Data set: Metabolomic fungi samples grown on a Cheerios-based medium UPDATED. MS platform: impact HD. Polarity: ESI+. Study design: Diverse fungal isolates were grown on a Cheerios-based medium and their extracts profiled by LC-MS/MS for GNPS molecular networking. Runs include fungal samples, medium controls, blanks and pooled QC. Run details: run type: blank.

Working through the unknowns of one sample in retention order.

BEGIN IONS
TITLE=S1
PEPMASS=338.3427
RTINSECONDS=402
83.0860 2
88.0765 3
97.1009 2
102.0920 3
116.1079 2
135.1163 2
209.0795 3
256.2643 100 C16H34NO+ loss of C6H10
257.2674 18
338.3441 22 precursor
END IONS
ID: Likely N-cyclohexylhexadecanamide, CCCCCCCCCCCCCCCC(=O)NC1CCCCC1 or a close isomer (C22H43NO, [M+H]+).
Structure candidates for C22H43NO [M+H]+, most likely first: N-cyclohexylhexadecanamide, CCCCCCCCCCCCCCCC(=O)NC1CCCCC1, p=0.74 | other, p=0.26

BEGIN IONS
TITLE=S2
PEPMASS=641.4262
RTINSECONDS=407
187.0765 27
215.0710 80 C13H11O3+
233.0816 30 C13H13O4+
235.0979 10
243.0661 21 C14H11O4+
261.0765 24 C14H13O5+
261.1495 23 C16H21O3+
275.1291 15 C16H19O4+
289.1442 100 C17H21O4+
290.1479 14
307.0830 11
307.1555 10 C17H23O5+
317.1391 68 C18H21O5+
318.1433 14
335.1501 14 C18H23O6+
363.2166 28 C21H31O5+
391.2129 33
392.2151 10
END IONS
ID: Ion formula probably C35H61O10+. Another ion of the same compound would help confirm this.

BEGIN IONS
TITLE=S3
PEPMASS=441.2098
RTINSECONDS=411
121.0611 27 C6H10NaO+
123.0426 100
137.0573 39
139.0750 35 C8H11O2+
163.0749 25 C10H11O2+
179.0690 52 C10H11O3+
181.0841 63
195.1015 33
197.0781 30
209.0794 45
221.1141 30 C11H18NaO3+
223.0957 40 C12H15O4+
237.1107 59
237.1487 25 C14H21O3+
251.1270 29 C14H19O4+
255.1211 60
267.1218 32
311.1498 27 C16H23O6+
END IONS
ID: Ion C20H34NaO9+, likely [M+Na]+ of C20H34O9; structure open. This scan alone may not settle the call.

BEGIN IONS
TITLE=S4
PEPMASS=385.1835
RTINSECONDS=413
121.0638 36 C8H9O+
123.0423 71
123.0821 13
137.0585 28
138.0655 23
179.0667 21 C8H12NaO3+
179.1042 22 C9H16NaO2+
181.0847 52
183.0633 72 C7H12NaO4+
197.0789 30
209.0790 20
223.0947 19 C10H16NaO4+
225.0714 16 C9H14NaO5+
237.1090 22
253.1101 17
255.1216 100
295.1523 14
383.2027 16
END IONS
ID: Ion formula probably C17H30NaO8+.

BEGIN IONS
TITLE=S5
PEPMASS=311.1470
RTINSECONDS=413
105.0727 24
109.0627 21 C5H10NaO+
109.1019 37 C8H13+
119.0867 28
121.0630 48 C6H10NaO+
123.0419 53
123.0803 20
137.0576 24
139.0760 23 C8H11O2+
163.0747 23 C10H11O2+
181.0841 100
183.0629 67 C7H12NaO4+
228.2357 37
251.0870 30 C11H16NaO5+ loss of C3H8O
251.1286 35 C14H19O4+ loss of H5NaO2
309.1302 42
309.1714 61
311.1470 31 precursor
END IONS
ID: Ion formula probably C14H24NaO6+. This scan alone may not settle the call.

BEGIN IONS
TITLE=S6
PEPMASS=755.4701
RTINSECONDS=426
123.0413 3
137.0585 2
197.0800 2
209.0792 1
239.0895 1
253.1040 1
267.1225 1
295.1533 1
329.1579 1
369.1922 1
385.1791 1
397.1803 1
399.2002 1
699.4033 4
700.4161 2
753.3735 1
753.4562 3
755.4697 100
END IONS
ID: Formula candidates: C42H68NaO10+, score 0.11. Losses from the precursor: C4H8 to 699.4033.

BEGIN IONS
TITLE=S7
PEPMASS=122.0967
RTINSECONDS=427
77.0394 4 C6H5+ loss of C2H7N
79.0550 16 C6H7+ loss of C2H5N
80.0523 2
81.0716 4
94.0622 2
95.0842 2 C7H11+ loss of HCN
105.0468 2
106.0656 23 C7H8N+ loss of CH4
107.0728 21 C7H9N+•
108.0745 3
120.0824 11
122.0966 100 precursor
END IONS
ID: Ion C8H12N+, likely [M+H]+ of C8H11N; structure open.
Structure candidates for C8H11N [M+H]+, most likely first: 2,4,6-Trimethylpyridine, Cc1cc(C)nc(C)c1, p=0.21 | 3,5-Xylidine, Cc1cc(C)cc(N)c1, p=0.04 | 2,3-Xylidine, Cc1cccc(N)c1C, p=0.03 | 2,4-Dimethylaniline, Cc1ccc(N)c(C)c1, p=0.03 | other, p=0.69

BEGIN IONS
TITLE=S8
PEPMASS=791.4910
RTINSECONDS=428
407.2401 1
661.3553 1 C34H54NaO11+
735.4287 4 C38H64NaO12+ loss of C4H8
736.4327 2
737.4339 1
791.4911 100 precursor
END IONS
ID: Ion formula probably C42H72NaO12+. This scan alone may not settle the call.

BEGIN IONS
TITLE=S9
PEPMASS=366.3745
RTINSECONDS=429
88.0764 2
123.0423 4
193.0872 2
237.1093 3
284.2958 100 C18H38NO+ loss of C6H10
285.2994 20
366.3746 19 precursor
END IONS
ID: Ion C24H48NO+, likely [M+H]+ of C24H47NO; structure open. This scan alone may not settle the call.

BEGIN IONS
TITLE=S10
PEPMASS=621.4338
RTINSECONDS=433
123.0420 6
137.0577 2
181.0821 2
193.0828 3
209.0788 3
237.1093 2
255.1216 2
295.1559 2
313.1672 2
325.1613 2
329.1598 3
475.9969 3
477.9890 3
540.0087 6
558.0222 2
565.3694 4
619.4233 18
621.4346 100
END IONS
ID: Losses from the precursor: C4H8 to 565.3694.

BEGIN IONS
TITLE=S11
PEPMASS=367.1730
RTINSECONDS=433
121.0628 23 C6H10NaO+
123.0428 39
125.0214 11 C4H6NaO3+
137.0569 17
179.0686 13
181.0846 26
183.0621 30 C7H12NaO4+
193.0824 17 C9H14NaO3+
195.0995 13
209.0789 34
223.0930 12 C10H16NaO4+
237.1105 37
284.2972 100
285.3011 18
295.1496 11 C14H24NaO5+ loss of C3H4O2
365.1606 14
365.1935 27
367.1730 28 precursor
END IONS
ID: Ion formula probably C17H28NaO7+. This spectrum alone may not be enough to confirm it.

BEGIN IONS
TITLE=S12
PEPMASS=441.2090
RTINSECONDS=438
121.0610 46 C6H10NaO+
123.0420 100
137.0573 63
177.0887 25 C9H14NaO2+
179.1042 24 C9H16NaO2+
181.0825 75
183.0637 41
193.0850 36 C11H13O3+
195.0995 40
197.0780 44
209.0796 44
223.0948 40
235.1295 33 C12H20NaO3+
237.1069 54
237.1441 39 C12H22NaO3+
251.1245 38 C12H20NaO4+
255.1212 46
267.1220 57 C14H19O5+
END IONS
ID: Ion C20H34NaO9+, likely [M+Na]+ of C20H34O9; structure open. This scan alone may not settle the call.

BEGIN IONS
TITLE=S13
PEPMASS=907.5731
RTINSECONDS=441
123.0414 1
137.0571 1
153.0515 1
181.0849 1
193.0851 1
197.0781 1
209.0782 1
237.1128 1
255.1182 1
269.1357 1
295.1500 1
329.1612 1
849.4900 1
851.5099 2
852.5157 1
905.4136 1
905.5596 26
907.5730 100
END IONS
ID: Ion formula probably C48H84NaO14+. This scan alone may not settle the call.

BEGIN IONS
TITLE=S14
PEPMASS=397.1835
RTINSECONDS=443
123.0430 99
137.0586 30
163.0711 36
181.0842 63
183.0652 40 C9H11O4+
191.0722 31
193.0857 36 C11H13O3+
205.0833 29 C10H14NaO3+
207.1005 33 C12H15O3+
209.0791 92
211.0949 27
223.0958 40 C12H15O4+
225.0742 41
237.1098 40
267.1216 100
395.1674 36
395.2001 39
397.1843 37 precursor
END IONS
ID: Ion C18H30NaO8+, likely [M+Na]+ of C18H30O8; structure open. This scan alone may not settle the call.

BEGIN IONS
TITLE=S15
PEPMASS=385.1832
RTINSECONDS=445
121.0637 30 C8H9O+
123.0419 75
125.0227 14 C6H5O3+
137.0579 26
138.0662 13 C8H10O2+•
165.0532 16 C9H9O3+
179.0698 18 C10H11O3+
179.1050 17
181.0828 45
183.0634 69
193.0835 12 C9H14NaO3+
197.0798 24
223.0949 15 C10H16NaO4+
237.1108 12
239.0888 13 C10H16NaO5+
253.1071 19
255.1212 100
256.1248 16
END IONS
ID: Ion formula probably C17H30NaO8+.

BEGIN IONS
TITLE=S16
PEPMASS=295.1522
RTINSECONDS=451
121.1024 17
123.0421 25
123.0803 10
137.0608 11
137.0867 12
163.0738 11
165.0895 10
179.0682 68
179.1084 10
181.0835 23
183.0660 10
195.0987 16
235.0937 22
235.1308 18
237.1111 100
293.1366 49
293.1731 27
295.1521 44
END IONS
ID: Ion formula probably C14H24NaO5+.

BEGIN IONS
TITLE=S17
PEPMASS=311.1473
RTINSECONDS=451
95.0876 9
121.0647 15 C8H9O+
123.0424 38
123.0813 16
125.0223 19 C6H5O3+
137.0579 10
179.0687 13 C8H12NaO3+
181.0844 100
183.0651 49 C9H11O4+
193.0853 13 C11H13O3+
237.1104 16
251.1261 15
252.1287 12
253.1041 9 C11H18NaO5+ loss of C3H6O
253.1423 15
309.1338 18
309.1676 29
311.1464 13 precursor
END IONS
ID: Ion formula probably C14H24NaO6+. This spectrum alone may not be enough to confirm it.

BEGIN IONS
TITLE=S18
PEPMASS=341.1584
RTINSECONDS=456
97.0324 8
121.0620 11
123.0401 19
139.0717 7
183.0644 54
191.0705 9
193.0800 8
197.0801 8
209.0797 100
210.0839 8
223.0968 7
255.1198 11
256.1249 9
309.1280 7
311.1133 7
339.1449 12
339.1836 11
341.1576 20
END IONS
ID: No annotation.

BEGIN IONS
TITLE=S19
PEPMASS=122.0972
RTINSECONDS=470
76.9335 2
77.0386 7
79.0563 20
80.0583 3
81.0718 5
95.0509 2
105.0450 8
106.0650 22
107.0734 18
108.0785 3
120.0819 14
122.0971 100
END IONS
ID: Ion formula probably C8H12N+. This scan alone may not settle the call.

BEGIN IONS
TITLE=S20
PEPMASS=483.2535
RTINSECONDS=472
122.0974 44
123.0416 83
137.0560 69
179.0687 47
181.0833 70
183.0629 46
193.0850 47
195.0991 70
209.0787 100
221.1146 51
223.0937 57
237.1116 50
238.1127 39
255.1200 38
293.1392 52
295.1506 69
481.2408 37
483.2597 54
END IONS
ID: No annotation.

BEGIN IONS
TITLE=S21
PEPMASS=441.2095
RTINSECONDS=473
123.0416 100
137.0583 29
177.0917 27 C11H13O2+
181.0848 66
183.0640 30 C9H11O4+
195.0995 23
197.0821 25
209.0795 45
223.0936 25 C10H16NaO4+
235.1317 34
237.1122 55
237.1487 23 C14H21O3+
251.1245 38 C12H20NaO4+
255.1208 46
267.1210 27
309.1665 24 C15H26NaO5+
439.2303 23
441.2091 29 precursor
END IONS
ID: Ion C20H34NaO9+, likely [M+Na]+ of C20H34O9; structure open. This scan alone may not settle the call.

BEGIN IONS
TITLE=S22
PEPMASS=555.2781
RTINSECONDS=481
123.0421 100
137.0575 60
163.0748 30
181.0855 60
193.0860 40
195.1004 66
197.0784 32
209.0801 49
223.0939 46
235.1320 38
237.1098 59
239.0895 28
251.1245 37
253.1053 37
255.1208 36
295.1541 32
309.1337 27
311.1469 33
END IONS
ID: Formula candidates: C26H44NaO11+, score 0.14.

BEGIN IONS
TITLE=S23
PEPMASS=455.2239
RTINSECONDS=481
121.0637 29 C8H9O+
123.0421 100
137.0584 41
179.0703 27 C10H11O3+
181.0834 54
183.0636 32
193.0827 40 C9H14NaO3+
195.1002 40
197.0783 33
209.0793 96
223.0949 35
237.1093 55
251.1235 27 C12H20NaO4+
255.1238 29
265.1046 28 C12H18NaO5+
267.1180 30 C12H20NaO5+
325.1624 55
453.2161 30
END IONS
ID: Ion C21H36NaO9+, likely [M+Na]+ of C21H36O9; structure open. This scan alone may not settle the call.

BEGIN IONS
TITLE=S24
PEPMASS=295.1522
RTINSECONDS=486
123.0421 36
123.0808 9
149.0953 6 C10H13O+
164.1049 10
165.0880 14 C8H14NaO2+
179.0684 100 C8H12NaO3+
179.1010 9
195.1012 14
207.0996 8
221.1238 8
233.1140 9 C12H18NaO3+ loss of C2H6O2
235.1322 18 C14H19O3+ loss of H5NaO2
237.1090 75
238.1135 11
249.1103 14 C12H18NaO4+ loss of C2H6O
293.1382 17
293.1727 16
295.1494 30 precursor
END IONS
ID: Ion formula probably C14H24NaO5+. This scan alone may not settle the call.

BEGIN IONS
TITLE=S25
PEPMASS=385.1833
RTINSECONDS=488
121.0629 42 C6H10NaO+
123.0427 46
137.0577 31
138.0645 10
163.0725 11 C8H12NaO2+
179.0683 13 C8H12NaO3+
179.1057 18 C11H15O2+
181.0850 30
183.0615 60 C7H12NaO4+
195.0984 14
197.0800 26
209.0792 15
223.0932 14 C10H16NaO4+
225.0762 11
251.1262 11
253.1048 16 C11H18NaO5+
255.1209 100
385.1860 16 precursor
END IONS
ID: Ion formula probably C17H30NaO8+.
